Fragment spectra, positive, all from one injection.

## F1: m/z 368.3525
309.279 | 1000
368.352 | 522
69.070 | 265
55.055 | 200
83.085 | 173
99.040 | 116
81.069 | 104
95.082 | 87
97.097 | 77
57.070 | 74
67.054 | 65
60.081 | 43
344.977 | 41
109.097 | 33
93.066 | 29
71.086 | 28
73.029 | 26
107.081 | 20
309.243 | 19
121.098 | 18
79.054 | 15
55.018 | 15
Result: Small ions: 83.085 C6H11+, 81.069 C6H9+. No confident formula. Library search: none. tR 1548 s.

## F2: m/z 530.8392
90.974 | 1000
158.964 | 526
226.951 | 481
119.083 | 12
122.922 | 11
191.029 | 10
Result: Probably not a sample metabolite as such: salt cluster ion, C5H9O12Cl2Na7K+. Estimated probability 0.85. tR 1556 s.

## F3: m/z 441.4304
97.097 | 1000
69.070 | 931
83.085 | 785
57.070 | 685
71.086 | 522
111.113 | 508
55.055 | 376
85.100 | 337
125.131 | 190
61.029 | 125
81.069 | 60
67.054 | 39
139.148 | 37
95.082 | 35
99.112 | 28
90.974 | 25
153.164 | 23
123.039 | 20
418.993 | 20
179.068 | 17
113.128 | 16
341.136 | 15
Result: The ion is C28H57O3+. Estimated probability 0.97. tR 1545 s.
Peaks:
125.131 = C9H17+
85.100 = C6H13+
83.085 = C6H11+
81.069 = C6H9+
71.086 = C5H11+
69.070 = C5H9+
61.029 = C2H5O2+
57.070 = C4H9+
55.055 = C4H7+

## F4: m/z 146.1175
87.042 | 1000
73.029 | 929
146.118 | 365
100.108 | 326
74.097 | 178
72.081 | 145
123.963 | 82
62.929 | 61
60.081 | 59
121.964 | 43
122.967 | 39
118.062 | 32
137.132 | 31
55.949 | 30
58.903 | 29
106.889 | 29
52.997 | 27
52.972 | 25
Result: The ion is C7H16NO2+. tR 1544 s.

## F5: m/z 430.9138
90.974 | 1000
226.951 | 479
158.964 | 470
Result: Probably not a sample metabolite as such: salt cluster ion, C6H6O12Na7+. Estimated probability 0.84. tR 1545 s.

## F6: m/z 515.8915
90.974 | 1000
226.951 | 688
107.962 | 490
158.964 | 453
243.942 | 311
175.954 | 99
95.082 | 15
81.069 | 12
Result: Likely inorganic or metal-containing ion. Estimated probability 0.80. tR 1537 s.

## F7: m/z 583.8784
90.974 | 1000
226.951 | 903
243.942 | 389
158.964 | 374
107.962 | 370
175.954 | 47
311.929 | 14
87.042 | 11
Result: Likely inorganic or metal-containing ion. Estimated probability 0.80. tR 1541 s.

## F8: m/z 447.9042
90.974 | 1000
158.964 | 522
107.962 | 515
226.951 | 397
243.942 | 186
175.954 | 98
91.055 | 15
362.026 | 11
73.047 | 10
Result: Likely inorganic or metal-containing ion. Estimated probability 0.80. tR 1555 s.

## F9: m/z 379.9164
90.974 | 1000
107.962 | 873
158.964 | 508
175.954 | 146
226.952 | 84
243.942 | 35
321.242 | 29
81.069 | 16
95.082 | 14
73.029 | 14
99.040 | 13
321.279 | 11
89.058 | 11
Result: Likely inorganic or metal-containing ion. Estimated probability 0.80. tR 1540 s.

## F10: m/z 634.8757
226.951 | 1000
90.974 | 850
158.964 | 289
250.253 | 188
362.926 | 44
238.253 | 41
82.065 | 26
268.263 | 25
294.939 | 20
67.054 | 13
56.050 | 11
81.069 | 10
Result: Likely inorganic or metal-containing ion. Estimated probability 0.80. tR 1543 s.

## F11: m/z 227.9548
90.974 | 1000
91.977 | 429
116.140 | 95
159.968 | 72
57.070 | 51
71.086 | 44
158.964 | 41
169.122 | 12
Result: Likely inorganic or metal-containing ion. Estimated probability 0.80. tR 1554 s.

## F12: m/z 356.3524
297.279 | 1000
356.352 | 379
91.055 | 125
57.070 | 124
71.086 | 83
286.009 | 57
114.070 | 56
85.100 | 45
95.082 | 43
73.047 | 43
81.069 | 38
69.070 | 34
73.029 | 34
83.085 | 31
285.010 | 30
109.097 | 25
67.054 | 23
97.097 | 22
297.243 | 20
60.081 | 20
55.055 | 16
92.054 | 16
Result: The ion is C22H46NO2+. tR 1552 s.

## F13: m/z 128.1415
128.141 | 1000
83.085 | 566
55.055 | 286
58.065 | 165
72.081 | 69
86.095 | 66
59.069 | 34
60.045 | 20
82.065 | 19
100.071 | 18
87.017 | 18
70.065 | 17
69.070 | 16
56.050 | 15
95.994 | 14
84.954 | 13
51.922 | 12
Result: Precursor loses C3H6 to 86.095. Small ions: 83.085 C6H11+. No confident formula. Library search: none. tR 1546 s.

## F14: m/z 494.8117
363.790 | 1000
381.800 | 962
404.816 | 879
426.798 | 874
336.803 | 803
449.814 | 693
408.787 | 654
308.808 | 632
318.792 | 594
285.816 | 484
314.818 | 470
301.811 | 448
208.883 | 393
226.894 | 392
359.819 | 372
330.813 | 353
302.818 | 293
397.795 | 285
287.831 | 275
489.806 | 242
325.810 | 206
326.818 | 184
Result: Likely inorganic or metal-containing ion. Estimated probability 0.65. tR 1554 s.

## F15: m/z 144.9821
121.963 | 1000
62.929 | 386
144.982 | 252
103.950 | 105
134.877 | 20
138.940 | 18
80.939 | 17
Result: Likely inorganic or metal-containing ion. Estimated probability 0.80. tR 1536 s.

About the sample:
Species: Caenorhabditis elegans
MS platform: Q Exactive HF
Run details: material: worm body (endo-metabolome); genotype: cest-33 mutant; method: positive ion mode
Project: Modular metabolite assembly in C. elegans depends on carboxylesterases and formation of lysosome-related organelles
